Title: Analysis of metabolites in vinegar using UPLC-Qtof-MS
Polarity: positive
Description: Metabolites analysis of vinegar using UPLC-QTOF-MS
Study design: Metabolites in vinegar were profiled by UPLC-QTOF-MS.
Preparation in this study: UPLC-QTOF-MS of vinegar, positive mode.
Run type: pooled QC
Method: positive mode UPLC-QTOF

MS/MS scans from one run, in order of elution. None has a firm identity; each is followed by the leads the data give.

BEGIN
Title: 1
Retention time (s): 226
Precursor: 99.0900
[53.039,18.55] "C4H5+ (loss of CH6N2)"
[54.033,28.08] "C3H4N+ (loss of C2H7N)"
[55.054,96.14] "C4H7+ (loss of CH4N2)"
[67.042,13.90]
[77.040,11.18]
[79.054,26.42]
[81.044,22.94]
[81.068,30.59]
[82.064,100.00] "C5H8N+ (loss of NH3)"
[99.090,25.37] "C5H11N2+ (precursor)"
END
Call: Ion C5H11N2+, likely [M+H]+ of C5H10N2; structure open. Estimated probability 0.87.

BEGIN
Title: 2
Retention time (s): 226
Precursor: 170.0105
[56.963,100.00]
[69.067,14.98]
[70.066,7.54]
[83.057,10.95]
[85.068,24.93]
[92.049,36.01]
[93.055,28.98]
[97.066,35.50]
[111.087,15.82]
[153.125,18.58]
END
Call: No confident formula. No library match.

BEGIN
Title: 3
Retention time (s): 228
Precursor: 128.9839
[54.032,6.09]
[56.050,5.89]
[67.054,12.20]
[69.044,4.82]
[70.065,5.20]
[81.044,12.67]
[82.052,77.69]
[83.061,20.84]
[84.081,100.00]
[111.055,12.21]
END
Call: No confident formula. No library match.

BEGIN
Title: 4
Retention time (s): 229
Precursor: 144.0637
[41.039,37.57] "C3H5+"
[43.017,38.48] "C2H3O+"
[43.054,24.83] "C3H7+"
[56.049,48.17] "C3H6N+ (loss of C3H4O3)"
[57.069,32.89] "C4H9+ (loss of C2HNO3)"
[60.079,55.71] "C3H10N+ (loss of C3O3)"
[67.052,88.33] "C5H7+ (loss of CH3NO3)"
[70.063,100.00] "C4H8N+ (loss of C2H2O3)"
[71.048,30.30] "C4H7O+ (loss of C2H3NO2)"
[84.079,91.94]
END
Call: Tentative composition C6H10NO3+. Estimated probability 0.81.

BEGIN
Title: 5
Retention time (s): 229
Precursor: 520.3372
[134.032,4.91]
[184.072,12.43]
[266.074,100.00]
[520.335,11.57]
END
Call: Tentative composition C26H51NO7P+.

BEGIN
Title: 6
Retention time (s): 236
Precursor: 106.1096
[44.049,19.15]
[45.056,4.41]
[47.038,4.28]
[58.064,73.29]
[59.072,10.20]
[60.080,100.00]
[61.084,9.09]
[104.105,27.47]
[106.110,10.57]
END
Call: Small ions: 60.080 C3H10N+. No confident formula. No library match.

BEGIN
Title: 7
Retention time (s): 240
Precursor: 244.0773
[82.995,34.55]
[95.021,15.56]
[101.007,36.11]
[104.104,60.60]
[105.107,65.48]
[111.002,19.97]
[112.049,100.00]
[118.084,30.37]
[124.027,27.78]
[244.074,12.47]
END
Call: Small ions: 118.084 C5H12NO2+. No confident formula. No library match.

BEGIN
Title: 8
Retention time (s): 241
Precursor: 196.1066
[54.033,16.96] "C3H4N+"
[70.064,35.08] "C4H8N+ pyrrolinium (proline/pyrrolidine immonium)"
[81.044,100.00] "C4H5N2+ from *Cc1cnc[nH]1"
[116.070,16.10] "C5H10NO2+ from *N1CCCC1C(=O)O"
END
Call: Likely 1-(1H-imidazol-5-ylmethyl)pyrrolidine-2-carboxylic acid, O=C(O)C1CCCN1Cc1cnc[nH]1 (C9H13N3O2, [M+H]+). Likely class: Carboxylic acids and derivatives. Estimated probability 0.74.
Possible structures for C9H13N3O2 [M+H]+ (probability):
- 1-(1H-imidazol-5-ylmethyl)pyrrolidine-2-carboxylic acid, O=C(O)C1CCCN1Cc1cnc[nH]1: 74%
- other: 26%

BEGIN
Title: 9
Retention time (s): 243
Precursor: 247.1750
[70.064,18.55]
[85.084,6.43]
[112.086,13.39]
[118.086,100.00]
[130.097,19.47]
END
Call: Small ions: 118.086 C5H12NO2+, 70.064 C4H8N+. Ranked ion formulas (unconfirmed): C10H23N4O3+ (69% of fragment height). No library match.

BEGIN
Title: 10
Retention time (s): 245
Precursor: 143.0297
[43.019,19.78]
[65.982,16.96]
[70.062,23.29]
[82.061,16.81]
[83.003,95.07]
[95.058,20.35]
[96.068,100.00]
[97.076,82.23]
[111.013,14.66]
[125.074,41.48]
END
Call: Small ions: 43.019 C2H3O+. No confident formula. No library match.

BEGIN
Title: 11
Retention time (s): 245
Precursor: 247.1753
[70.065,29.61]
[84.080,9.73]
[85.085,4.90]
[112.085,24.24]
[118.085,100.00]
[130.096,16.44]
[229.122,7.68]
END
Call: Small ions: 118.085 C5H12NO2+, 84.080 C5H10N+, 70.065 C4H8N+. Ranked ion formulas (unconfirmed): C10H23N4O3+ (76% of fragment height). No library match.

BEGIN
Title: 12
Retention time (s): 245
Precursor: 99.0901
[54.035,10.83] "C3H4N+ (loss of C2H7N)"
[54.987,6.82]
[55.055,100.00] "C4H7+ (loss of CH4N2)"
[56.962,4.17]
[77.041,11.31]
[79.056,14.73]
[81.048,11.60]
[81.069,6.63]
[82.065,54.44] "C5H8N+ (loss of NH3)"
[99.093,6.41] "C5H11N2+ (precursor)"
END
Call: Ion C5H11N2+, likely [M+H]+ of C5H10N2; structure open. Estimated probability 0.88.

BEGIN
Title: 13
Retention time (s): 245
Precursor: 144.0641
[41.037,46.51] "C3H5+"
[57.032,42.38] "C3H5O+ (loss of C3H5NO2)"
[57.068,44.87] "C4H9+ (loss of C2HNO3)"
[58.065,72.95] "C3H8N+ (loss of C3H2O3)"
[60.080,53.71] "C3H10N+ (loss of C3O3)"
[67.054,100.00] "C5H7+ (loss of CH3NO3)"
[68.048,40.84] "C4H6N+ (loss of C2H4O3)"
[70.063,71.83] "C4H8N+ (loss of C2H2O3)"
[85.067,51.76]
[117.065,42.85]
END
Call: Tentative composition C6H10NO3+. Estimated probability 0.81.

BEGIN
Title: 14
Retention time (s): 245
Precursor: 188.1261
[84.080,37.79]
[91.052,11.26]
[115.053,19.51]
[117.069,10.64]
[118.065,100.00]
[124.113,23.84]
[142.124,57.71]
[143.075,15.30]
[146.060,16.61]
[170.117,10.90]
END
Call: Precursor loses H2O to 170.117. Small ions: 84.080 C5H10N+. No confident formula. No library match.

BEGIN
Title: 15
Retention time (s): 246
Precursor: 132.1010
[41.039,17.60] "C3H5+ (loss of C3H9NO2)"
[43.054,30.49] "C3H7+ (loss of C3H7NO2)"
[44.050,46.70] "C2H6N+ (loss of C4H8O2)"
[58.065,100.00] "C3H8N+ (loss of C3H6O2)"
[86.096,40.36] "C5H12N+ (loss of CH2O2)"
[132.103,6.33] "C6H14NO2+ (precursor)"
END
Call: Tentatively Leucine, CC(C)CC(N)C(=O)O or a related isomer (C6H13NO2, [M+H]+). Estimated probability 0.59.
Possible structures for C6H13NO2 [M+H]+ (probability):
- Leucine, CC(C)CC(N)C(=O)O: 59%
- other: 41%

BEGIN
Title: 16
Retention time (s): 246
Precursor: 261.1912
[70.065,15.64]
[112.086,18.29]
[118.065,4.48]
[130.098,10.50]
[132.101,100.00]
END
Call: Small ions: 70.065 C4H8N+. Ranked ion formulas (unconfirmed): C11H25N4O3+ (77% of fragment height). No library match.

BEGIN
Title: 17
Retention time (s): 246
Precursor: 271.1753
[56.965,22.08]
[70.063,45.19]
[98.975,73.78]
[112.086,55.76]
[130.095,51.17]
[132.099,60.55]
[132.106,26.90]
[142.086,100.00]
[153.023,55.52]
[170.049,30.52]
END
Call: Small ions: 70.063 C4H8N+. No confident formula. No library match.

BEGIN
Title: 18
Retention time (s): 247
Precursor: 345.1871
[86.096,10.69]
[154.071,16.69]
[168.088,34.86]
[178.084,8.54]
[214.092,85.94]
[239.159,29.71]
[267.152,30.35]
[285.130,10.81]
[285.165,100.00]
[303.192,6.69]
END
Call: Precursor loses C2H4O2 to 285.165. Small ions: 86.096 C5H12N+. No confident formula. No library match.

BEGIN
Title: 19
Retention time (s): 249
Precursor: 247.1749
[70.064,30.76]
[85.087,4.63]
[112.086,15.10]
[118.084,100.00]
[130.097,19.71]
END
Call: Small ions: 118.084 C5H12NO2+, 70.064 C4H8N+. Ranked ion formulas (unconfirmed): C10H23N4O3+ (88% of fragment height). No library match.

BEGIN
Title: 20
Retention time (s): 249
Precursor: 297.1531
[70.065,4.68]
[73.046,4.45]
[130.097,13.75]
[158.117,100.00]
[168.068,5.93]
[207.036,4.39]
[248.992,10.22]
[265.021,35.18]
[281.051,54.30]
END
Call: Reads as siloxane background ion. Estimated probability 0.95.

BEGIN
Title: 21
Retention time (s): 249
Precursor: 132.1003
[41.038,36.82] "C3H5+ (loss of C3H9NO2)"
[43.053,65.72] "C3H7+ (loss of C3H7NO2)"
[44.049,100.00] "C2H6N+ (loss of C4H8O2)"
[58.063,4.14] "C3H8N+ (loss of C3H6O2)"
[86.095,52.29] "C5H12N+ (loss of CH2O2)"
END
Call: Tentatively Leucine, CC(C)CC(N)C(=O)O or a related isomer (C6H13NO2, [M+H]+). Likely class: Carboxylic acids and derivatives. Estimated probability 0.64.
Possible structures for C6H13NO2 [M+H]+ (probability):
- Leucine, CC(C)CC(N)C(=O)O: 64%
- Isoleucine, CCC(C)C(N)C(=O)O: 13%
- other: 23%

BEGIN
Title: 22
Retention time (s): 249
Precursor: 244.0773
[82.996,37.33] "H3O5+"
[101.007,65.82]
[101.949,18.09]
[111.006,18.88]
[118.084,61.72] "C5H12NO2+"
[142.083,26.71] "C5H13NNaO2+"
[158.116,100.00]
[159.118,19.78]
[226.074,26.95]
[244.079,15.75] "C8H15NNaO6+ (precursor)"
END
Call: Ion C8H15NNaO6+, likely [M+Na]+ of C8H15NO6; structure open. Likely class: Organooxygen compounds. This ion alone may not settle the call. Estimated probability 0.93.

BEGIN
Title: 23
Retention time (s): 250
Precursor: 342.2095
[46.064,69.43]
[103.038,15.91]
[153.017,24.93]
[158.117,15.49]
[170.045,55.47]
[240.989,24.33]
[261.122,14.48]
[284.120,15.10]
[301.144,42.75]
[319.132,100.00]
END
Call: Small ions: 103.038 C4H7O3+, 46.064 C2H8N+. No confident formula. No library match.

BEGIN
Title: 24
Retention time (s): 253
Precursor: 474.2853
[46.064,41.63]
[89.056,65.92]
[103.037,100.00] "C4H7O3+"
[133.085,98.29] "C6H13O3+"
[147.064,55.81] "C6H11O4+"
[175.096,36.08] "C8H15O4+"
[177.108,47.63]
[235.114,47.05] "C10H19O6+"
[389.177,26.90]
[429.234,81.20] "C18H37O11+ (loss of C2H7N)"
END
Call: The ion is C20H44NO11+. This scan alone may not settle the call. Estimated probability 0.97.

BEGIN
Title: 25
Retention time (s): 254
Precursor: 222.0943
[81.036,17.92]
[85.027,20.98] "C4H5O2+"
[96.044,22.30] "C5H6NO+"
[97.027,100.00] "C5H5O2+"
[98.061,25.34] "C5H8NO+"
[98.973,98.44]
[105.109,17.49]
[126.054,30.35] "C6H8NO2+ (loss of C2H8O4)"
[138.057,28.42]
[144.067,29.03]
END
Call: Ion C8H16NO6+, likely [M+H]+ of C8H15NO6; structure open. Likely class: Organooxygen compounds. This scan alone may not settle the call. Estimated probability 0.92.
Possible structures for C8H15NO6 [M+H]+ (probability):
- N-acetylglucosamine, CC(=O)NC1C(O)OC(CO)C(O)C1O: 34%
- N-Acetyl-D-Mannosamine, CC(=O)NC(C=O)C(O)C(O)C(O)CO: 10%
- CC(=O)NC(C(=O)C(O)CO)C(O)CO: 3%
- other: 53%

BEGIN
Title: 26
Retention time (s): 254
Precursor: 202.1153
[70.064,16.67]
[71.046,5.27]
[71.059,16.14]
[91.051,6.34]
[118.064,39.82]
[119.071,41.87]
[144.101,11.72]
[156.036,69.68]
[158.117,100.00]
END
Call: Small ions: 71.059 C3H7N2+, 70.064 C4H8N+. No confident formula. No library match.

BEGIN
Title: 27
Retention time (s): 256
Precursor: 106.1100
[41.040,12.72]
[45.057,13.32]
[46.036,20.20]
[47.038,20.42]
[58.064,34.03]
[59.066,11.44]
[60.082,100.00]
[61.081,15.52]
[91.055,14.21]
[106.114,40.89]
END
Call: Small ions: 60.082 C3H10N+. No confident formula. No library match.

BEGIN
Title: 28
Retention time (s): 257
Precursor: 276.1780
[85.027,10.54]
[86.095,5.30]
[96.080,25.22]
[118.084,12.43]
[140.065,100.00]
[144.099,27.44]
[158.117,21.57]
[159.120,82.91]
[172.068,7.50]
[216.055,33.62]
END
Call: Small ions: 118.084 C5H12NO2+, 86.095 C5H12N+. No confident formula. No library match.

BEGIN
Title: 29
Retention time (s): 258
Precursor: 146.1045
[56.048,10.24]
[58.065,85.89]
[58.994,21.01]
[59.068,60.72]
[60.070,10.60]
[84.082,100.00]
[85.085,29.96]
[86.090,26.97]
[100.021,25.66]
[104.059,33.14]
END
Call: Precursor loses C3H6 to 104.059. No confident formula. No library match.

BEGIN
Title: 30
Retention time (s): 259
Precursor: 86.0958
[41.039,50.98] "C3H5+ (loss of C2H7N)"
[42.034,48.88] "C2H4N+ (loss of C3H8)"
[44.050,86.82] "C2H6N+ (loss of C3H6)"
[56.049,100.00] "C3H6N+ (loss of C2H6)"
[57.058,50.10]
[58.068,5.05]
[70.063,37.48] "C4H8N+ (loss of CH4)"
END
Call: Ion C5H12N+, likely [M+H]+ of C5H11N; structure open. Estimated probability 0.88.

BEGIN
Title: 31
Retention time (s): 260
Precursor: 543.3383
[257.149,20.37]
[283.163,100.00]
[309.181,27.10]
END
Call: Ranked ion formulas (unconfirmed): C31H47N2O6+ (83% of fragment height). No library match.

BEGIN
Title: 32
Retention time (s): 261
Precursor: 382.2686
[67.055,9.75] "C5H7+"
[109.105,4.66]
[118.084,27.49] "C5H12NO2+"
[144.100,100.00] "C7H14NO2+"
[266.284,63.13]
[284.290,35.11] "C18H38NO+ (loss of H3PO4)"
[309.090,10.46]
END
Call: Likely the lipid SPBP 18:0;O2 (C18H40NO5P, [M+H]+). Estimated probability 0.74.

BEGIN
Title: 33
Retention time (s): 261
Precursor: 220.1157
[70.030,16.53] "C3H4NO+"
[72.043,67.09] "C3H6NO+"
[85.064,40.50] "C5H9O+"
[86.095,24.44] "C5H12N+"
[90.054,100.00] "C3H8NO2+"
[98.019,39.11]
[98.971,26.22]
[118.084,19.08] "C5H12NO2+"
[124.076,63.57] "C7H10NO+ (loss of C2H8O4)"
[177.136,40.89]
END
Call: Likely pantothenic acid, CC(C)(CO)C(O)C(=O)NCCC(=O)O (C9H17NO5, [M+H]+). Estimated probability 0.83.
Possible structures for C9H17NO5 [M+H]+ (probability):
- pantothenic acid, CC(C)(CO)C(O)C(=O)NCCC(=O)O: 83%
- other: 17%

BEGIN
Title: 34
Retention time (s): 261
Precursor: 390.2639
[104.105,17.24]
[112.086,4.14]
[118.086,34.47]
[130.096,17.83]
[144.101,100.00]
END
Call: Small ions: 118.086 C5H12NO2+, 104.105 C5H14NO+. No confident formula. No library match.
